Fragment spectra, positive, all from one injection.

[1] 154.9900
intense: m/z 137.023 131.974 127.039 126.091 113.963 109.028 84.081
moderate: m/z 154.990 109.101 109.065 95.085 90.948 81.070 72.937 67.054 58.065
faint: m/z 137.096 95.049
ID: Probably not a sample metabolite as such: iron adduct ion, FeC4H7N2O+. Confidence 0.93. tR 3.4 min.

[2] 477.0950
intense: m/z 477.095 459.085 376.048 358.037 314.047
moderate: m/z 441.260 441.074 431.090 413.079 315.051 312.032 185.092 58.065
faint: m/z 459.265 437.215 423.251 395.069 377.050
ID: Best ion formula, uncertain: C21H21N2O9S+. Confidence 0.77. tR 4.4 min.
Peak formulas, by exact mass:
  58.065: C3H8N+
  185.092: C8H13N2O3+
  312.032: C16H10NO4S+ (loss of C5H11NO5)
  314.047: C16H12NO4S+ (loss of C5H9NO5)
  358.037: C17H12NO6S+ (loss of C4H9NO3)
  376.048: C17H14NO7S+ (loss of C4H7NO2)
  395.069: C20H15N2O5S+ (loss of CH6O4)
  413.079: C20H17N2O6S+ (loss of CH2O2 + H2O)
  431.090: C20H19N2O7S+ (loss of CH2O2)
  441.074: C21H17N2O7S+ (loss of 2 H2O)
  459.085: C21H19N2O8S+ (loss of H2O)
  477.095: C21H21N2O9S+ precursor

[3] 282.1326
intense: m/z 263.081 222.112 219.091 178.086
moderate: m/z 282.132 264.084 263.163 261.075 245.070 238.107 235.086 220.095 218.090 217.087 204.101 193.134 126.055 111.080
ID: Probably not a sample metabolite as such: calcium adduct ion, CaC9H23N4O2Na+. Confidence 0.54. tR 3.5 min.

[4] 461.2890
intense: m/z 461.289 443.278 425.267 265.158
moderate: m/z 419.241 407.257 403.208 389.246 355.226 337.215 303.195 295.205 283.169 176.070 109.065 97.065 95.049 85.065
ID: Likely formula C27H40O6 ([M+H]+, ion C27H41O6+). Confidence 0.82. tR 3.9 min.
Peak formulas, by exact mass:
  85.065: C5H9O+
  95.049: C6H7O+
  97.065: C6H9O+
  109.065: C7H9O+
  283.169: C19H23O2+ (loss of C8H18O4)
  295.205: C21H27O+ (loss of C6H14O5)
  303.195: C19H27O3+ (loss of C8H14O3)
  355.226: C23H31O3+ (loss of C4H10O3)
  389.246: C27H33O2+ (loss of H8O4)
  407.257: C27H35O3+ (loss of 3 H2O)
  419.241: C24H35O6+ (loss of C3H6)
  425.267: C27H37O4+ (loss of 2 H2O)
  443.278: C27H39O5+ (loss of H2O)
  461.289: C27H41O6+ precursor

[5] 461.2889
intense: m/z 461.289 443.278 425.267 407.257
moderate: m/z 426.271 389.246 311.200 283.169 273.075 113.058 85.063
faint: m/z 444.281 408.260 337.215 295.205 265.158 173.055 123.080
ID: Likely formula C27H40O6 ([M+H]+, ion C27H41O6+). Likely class: Steroids and steroid derivatives. Confidence 0.79. tR 4.2 min.
Peak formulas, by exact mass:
  123.080: C8H11O+
  283.169: C19H23O2+ (loss of C8H18O4)
  295.205: C21H27O+ (loss of C6H14O5)
  311.200: C21H27O2+ (loss of C6H14O4)
  389.246: C27H33O2+ (loss of H8O4)
  407.257: C27H35O3+ (loss of 3 H2O)
  425.267: C27H37O4+ (loss of 2 H2O)
  443.278: C27H39O5+ (loss of H2O)
  461.289: C27H41O6+ precursor

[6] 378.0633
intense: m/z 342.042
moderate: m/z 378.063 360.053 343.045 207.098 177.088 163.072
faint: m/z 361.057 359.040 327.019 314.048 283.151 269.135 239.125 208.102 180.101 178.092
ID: Best ion formula, uncertain: C17H16NO7S+. Another ion of the same compound would help confirm this. Confidence 0.57. tR 4.4 min.
Peak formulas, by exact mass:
  314.048: C16H12NO4S+ (loss of CH2O2 + H2O)
  342.042: C17H12NO5S+ (loss of 2 H2O)
  360.053: C17H14NO6S+ (loss of H2O)
  378.063: C17H16NO7S+ precursor

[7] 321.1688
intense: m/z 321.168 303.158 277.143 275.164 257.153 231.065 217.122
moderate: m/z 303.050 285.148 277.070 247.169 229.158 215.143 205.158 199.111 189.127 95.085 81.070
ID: Likely formula C18H24O5 ([M+H]+, ion C18H25O5+). Confidence 0.92. tR 4.4 min.
Peak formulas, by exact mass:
  81.070: C6H9+
  95.085: C7H11+
  189.127: C13H17O+ (loss of C5H8O4)
  199.111: C14H15O+ (loss of C4H10O4)
  205.158: C14H21O+ (loss of C4H4O4)
  215.143: C15H19O+ (loss of C3H6O4)
  217.122: C14H17O2+ (loss of C4H8O3)
  229.158: C16H21O+ (loss of C2H4O4)
  247.169: C16H23O2+ (loss of C2H2O3)
  257.153: C17H21O2+ (loss of CH2O2 + H2O)
  275.164: C17H23O3+ (loss of CH2O2)
  277.143: C16H21O4+ (loss of C2H4O)
  285.148: C18H21O3+ (loss of 2 H2O)
  303.158: C18H23O4+ (loss of H2O)
  321.168: C18H25O5+ precursor

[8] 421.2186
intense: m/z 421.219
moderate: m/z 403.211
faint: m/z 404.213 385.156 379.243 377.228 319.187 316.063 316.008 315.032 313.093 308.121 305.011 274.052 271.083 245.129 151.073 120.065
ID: Best ion formula, uncertain: C21H34NaO7+. tR 3.9 min.

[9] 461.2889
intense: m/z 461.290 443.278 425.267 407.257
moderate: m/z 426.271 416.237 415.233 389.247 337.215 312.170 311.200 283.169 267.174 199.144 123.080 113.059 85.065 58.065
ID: Likely formula C27H40O6 ([M+H]+, ion C27H41O6+). Confidence 0.81. tR 4.4 min.
Peak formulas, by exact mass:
  85.065: C5H9O+
  113.059: C6H9O2+
  123.080: C8H11O+
  267.174: C19H23O+ (loss of C8H18O5)
  283.169: C19H23O2+ (loss of C8H18O4)
  311.200: C21H27O2+ (loss of C6H14O4)
  389.247: C27H33O2+ (loss of H8O4)
  407.257: C27H35O3+ (loss of 3 H2O)
  425.267: C27H37O4+ (loss of 2 H2O)
  443.278: C27H39O5+ (loss of H2O)
  461.290: C27H41O6+ precursor

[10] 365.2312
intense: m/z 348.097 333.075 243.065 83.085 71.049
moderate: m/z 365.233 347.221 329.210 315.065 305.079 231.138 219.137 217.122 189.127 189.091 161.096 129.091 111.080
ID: Likely formula C21H32O5 ([M+H]+, ion C21H33O5+). Confidence 0.77. tR 4.2 min.
Peak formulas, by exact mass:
  71.049: C4H7O+
  83.085: C6H11+
  111.080: C7H11O+
  129.091: C7H13O2+
  161.096: C11H13O+
  189.091: C12H13O2+ (loss of C9H20O3)
  189.127: C13H17O+ (loss of C8H16O4)
  217.122: C14H17O2+ (loss of C7H16O3)
  219.137: C14H19O2+ (loss of C7H14O3)
  231.138: C15H19O2+ (loss of C6H14O3)
  329.210: C21H29O3+ (loss of 2 H2O)
  347.221: C21H31O4+ (loss of H2O)
  365.233: C21H33O5+ precursor

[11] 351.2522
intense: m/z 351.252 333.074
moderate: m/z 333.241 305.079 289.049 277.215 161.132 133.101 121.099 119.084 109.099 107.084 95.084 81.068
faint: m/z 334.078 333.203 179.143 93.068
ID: Ion formula C21H35O4+; adduct and structure open. tR 4.4 min.

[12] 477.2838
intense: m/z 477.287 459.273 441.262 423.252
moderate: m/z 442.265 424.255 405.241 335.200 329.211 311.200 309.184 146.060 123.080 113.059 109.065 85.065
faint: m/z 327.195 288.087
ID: Neutral losses: H2O to 459.273, 2 H2O to 441.262, 3 H2O to 423.252. Fragments with one fitting formula: 123.080 C8H11O+, 113.059 C6H9O2+, 109.065 C7H9O+, 85.065 C5H9O+. No confident formula. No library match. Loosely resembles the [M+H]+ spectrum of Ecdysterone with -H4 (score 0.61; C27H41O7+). tR 4.1 min.

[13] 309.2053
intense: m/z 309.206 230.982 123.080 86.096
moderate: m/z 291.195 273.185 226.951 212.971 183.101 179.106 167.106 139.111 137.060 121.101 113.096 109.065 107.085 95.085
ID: Neutral losses: H2O to 291.195, 2 H2O to 273.185. Fragments with one fitting formula: 139.111 C9H15O+, 137.060 C8H9O2+, 123.080 C8H11O+, 113.096 C7H13O+, 109.065 C7H9O+, 107.085 C8H11+, 95.085 C7H11+, 86.096 C5H12N+. No confident formula. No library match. tR 4.4 min.

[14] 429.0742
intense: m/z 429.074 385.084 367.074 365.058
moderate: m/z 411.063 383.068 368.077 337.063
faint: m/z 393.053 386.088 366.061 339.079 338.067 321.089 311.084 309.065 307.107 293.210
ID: Likely formula C20H16N2O7S ([M+H]+, ion C20H17N2O7S+). Confidence 0.77. tR 4.1 min.
Peak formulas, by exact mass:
  307.107: C18H15N2O3+ (loss of C2H2O4S)
  311.084: C17H15N2O2S+ (loss of C3H2O5)
  337.063: C18H13N2O3S+ (loss of C2H4O4)
  339.079: C18H15N2O3S+ (loss of C2H2O4)
  365.058: C19H13N2O4S+ (loss of CH2O2 + H2O)
  367.074: C19H15N2O4S+ (loss of CH2O3)
  383.068: C19H15N2O5S+ (loss of CH2O2)
  385.084: C19H17N2O5S+ (loss of CO2)
  393.053: C20H13N2O5S+ (loss of 2 H2O)
  411.063: C20H15N2O6S+ (loss of H2O)
  429.074: C20H17N2O7S+ precursor

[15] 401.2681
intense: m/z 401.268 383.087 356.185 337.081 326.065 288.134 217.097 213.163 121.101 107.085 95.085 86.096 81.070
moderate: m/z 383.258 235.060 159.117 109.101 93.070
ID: Neutral losses: H2O to 383.258. Fragments with one fitting formula: 159.117 C12H15+, 109.101 C8H13+, 107.085 C8H11+, 95.085 C7H11+, 93.070 C7H9+, 86.096 C5H12N+, 81.070 C6H9+. No confident formula. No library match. tR 4.4 min.

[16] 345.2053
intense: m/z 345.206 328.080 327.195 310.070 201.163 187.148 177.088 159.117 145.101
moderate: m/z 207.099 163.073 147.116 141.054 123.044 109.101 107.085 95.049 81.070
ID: Neutral losses: H2O to 327.195. Fragments with one fitting formula: 159.117 C12H15+, 147.116 C11H15+, 145.101 C11H13+, 141.054 C7H9O3+, 123.044 C7H7O2+, 109.101 C8H13+, 107.085 C8H11+, 95.049 C6H7O+, 81.070 C6H9+. No confident formula. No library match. tR 4.3 min.

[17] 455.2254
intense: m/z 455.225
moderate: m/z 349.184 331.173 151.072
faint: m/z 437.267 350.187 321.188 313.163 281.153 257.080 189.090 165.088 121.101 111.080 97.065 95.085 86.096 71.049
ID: Likely formula C22H32N4O5 ([M+Na]+, ion C22H32N4NaO5+). This scan alone may not settle the call. Confidence 0.78. tR 4.3 min.
Ranked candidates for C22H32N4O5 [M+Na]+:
  CC(C)CC1NC(=O)C(C)N(C)C(=O)CNC(=O)C(C(O)c2ccccc2)N(C)C1=O (0.37)
  not listed (0.63)
Peak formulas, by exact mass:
  71.049: C4H7O+
  86.096: C5H12N+
  95.085: C7H11+
  97.065: C6H9O+
  111.080: C7H11O+
  151.072: C7H12NaO2+
  165.088: C8H14NaO2+
  189.090: C12H13O2+
  257.080: C15H13O4+ (loss of C7H19N4NaO)
  281.153: C19H21O2+ (loss of C3H11N4NaO3)
  313.163: C15H22N4NaO2+ (loss of C7H10O3)
  321.188: C14H26N4NaO3+ (loss of C8H6O2)
  331.173: C15H24N4NaO3+ (loss of C7H8O2)
  349.184: C15H26N4NaO4+ (loss of C7H6O)
  455.225: C22H32N4NaO5+ precursor

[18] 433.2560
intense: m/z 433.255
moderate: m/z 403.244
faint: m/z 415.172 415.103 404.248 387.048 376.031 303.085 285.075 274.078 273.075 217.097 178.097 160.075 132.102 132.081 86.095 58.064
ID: Fragments with one fitting formula: 132.102 C6H14NO2+, 132.081 C9H10N+. No confident formula. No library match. tR 3.8 min.

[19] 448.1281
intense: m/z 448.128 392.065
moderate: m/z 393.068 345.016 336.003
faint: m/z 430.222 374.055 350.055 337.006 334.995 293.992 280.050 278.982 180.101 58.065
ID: Reads as metal adduct ion. Confidence 0.50. tR 4.2 min.

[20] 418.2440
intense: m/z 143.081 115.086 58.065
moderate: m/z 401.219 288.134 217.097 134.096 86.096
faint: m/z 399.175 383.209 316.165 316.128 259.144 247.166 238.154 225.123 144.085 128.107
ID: Likely formula C21H28N4O4 ([M+NH4]+, ion C21H32N5O4+). Confidence 0.76. tR 4.3 min.
Peak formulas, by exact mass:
  58.065: C3H8N+
  86.096: C5H12N+
  115.086: C5H11N2O+
  128.107: C7H14NO+
  134.096: C9H12N+
  143.081: C6H11N2O2+
  217.097: C12H13N2O2+
  225.123: C11H17N2O3+ (loss of C10H15N3O)
  288.134: C15H18N3O3+ (loss of C6H14N2O)
  316.165: C17H22N3O3+ (loss of C4H10N2O)

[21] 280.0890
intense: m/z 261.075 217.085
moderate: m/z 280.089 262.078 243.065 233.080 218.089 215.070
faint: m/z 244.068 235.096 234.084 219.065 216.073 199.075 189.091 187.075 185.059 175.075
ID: Best ion formula, uncertain: C14H15O6+. The selected precursor is its M+1 isotope peak. Confidence 0.64. tR 3.5 min.

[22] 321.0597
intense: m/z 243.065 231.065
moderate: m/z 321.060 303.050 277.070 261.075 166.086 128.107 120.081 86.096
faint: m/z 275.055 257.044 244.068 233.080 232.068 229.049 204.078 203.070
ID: Neutral losses: H2O to 303.050, CO2 to 277.070. Fragments with one fitting formula: 120.081 C8H10N+, 86.096 C5H12N+. No confident formula. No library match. tR 4.2 min.

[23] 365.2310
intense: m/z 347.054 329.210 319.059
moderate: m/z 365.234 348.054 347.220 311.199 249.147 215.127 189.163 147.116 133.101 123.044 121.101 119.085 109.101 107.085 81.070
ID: Likely formula C21H32O5 ([M+H]+, ion C21H33O5+). Confidence 0.90. tR 4.4 min.
Peak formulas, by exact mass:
  81.070: C6H9+
  107.085: C8H11+
  109.101: C8H13+
  119.085: C9H11+
  123.044: C7H7O2+
  133.101: C10H13+
  147.116: C11H15+
  189.163: C14H21+ (loss of C7H12O5)
  215.127: C11H19O4+ (loss of C10H14O)
  249.147: C15H21O3+ (loss of C6H12O2)
  311.199: C21H27O2+ (loss of 3 H2O)
  329.210: C21H29O3+ (loss of 2 H2O)
  347.220: C21H31O4+ (loss of H2O)
  365.234: C21H33O5+ precursor

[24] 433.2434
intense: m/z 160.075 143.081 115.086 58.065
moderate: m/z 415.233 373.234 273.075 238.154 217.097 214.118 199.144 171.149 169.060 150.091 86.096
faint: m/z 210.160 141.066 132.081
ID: Tentatively CC(C)CC1NC(=O)C(C)N(C)C(=O)CNC(=O)C(C(O)c2ccccc2)N(C)C1=O or a related isomer (C22H32N4O5, [M+H]+). Likely class: Carboxylic acids and derivatives. Confidence 0.52. tR 4.1 min.
Ranked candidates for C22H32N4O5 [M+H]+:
  CC(C)CC1NC(=O)C(C)N(C)C(=O)CNC(=O)C(C(O)c2ccccc2)N(C)C1=O (0.35)
  not listed (0.65)
Peak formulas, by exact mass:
  58.065: C3H8N+
  86.096: C5H12N+
  115.086: C5H11N2O+
  132.081: C9H10N+
  141.066: C6H9N2O2+
  143.081: C6H11N2O2+
  150.091: C9H12NO+
  160.075: C10H10NO+
  169.060: C7H9N2O3+
  171.149: C9H19N2O+
  199.144: C10H19N2O2+
  210.160: C11H20N3O+
  214.118: C9H16N3O3+
  217.097: C12H13N2O2+
  238.154: C12H20N3O2+ (loss of C10H13NO3)
  273.075: C15H13O5+ (loss of C7H20N4)
  373.234: C21H31N3O3+•
  415.233: C22H31N4O4+ (loss of H2O)

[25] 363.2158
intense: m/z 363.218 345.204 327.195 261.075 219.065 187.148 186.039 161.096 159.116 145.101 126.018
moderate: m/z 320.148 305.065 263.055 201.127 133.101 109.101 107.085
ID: Likely formula C21H30O5 ([M+H]+, ion C21H31O5+). Confidence 0.81. tR 3.7 min.
Peak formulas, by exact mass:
  107.085: C8H11+
  109.101: C8H13+
  133.101: C10H13+
  145.101: C11H13+
  159.116: C12H15+
  161.096: C11H13O+
  187.148: C14H19+ (loss of C7H12O5)
  201.127: C14H17O+ (loss of C7H14O4)
  219.065: C12H11O4+ (loss of C9H20O)
  327.195: C21H27O3+ (loss of 2 H2O)
  345.204: C21H29O4+ (loss of H2O)
  363.218: C21H31O5+ precursor

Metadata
Source: Alternaria
MS platform: Q Exactive
Preparation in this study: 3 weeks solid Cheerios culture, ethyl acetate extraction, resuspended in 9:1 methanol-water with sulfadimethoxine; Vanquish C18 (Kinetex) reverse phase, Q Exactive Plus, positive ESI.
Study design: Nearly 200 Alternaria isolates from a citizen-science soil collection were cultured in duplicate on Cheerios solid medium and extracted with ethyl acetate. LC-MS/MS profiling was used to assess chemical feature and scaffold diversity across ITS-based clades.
Material: fungal culture extract
Method: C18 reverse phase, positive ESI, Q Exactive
Time: 3 weeks
Extract: ethyl acetate
Data set: Chemical and Genetic Fungal Diversity
Keywords: LCMS, ALTERNARIA
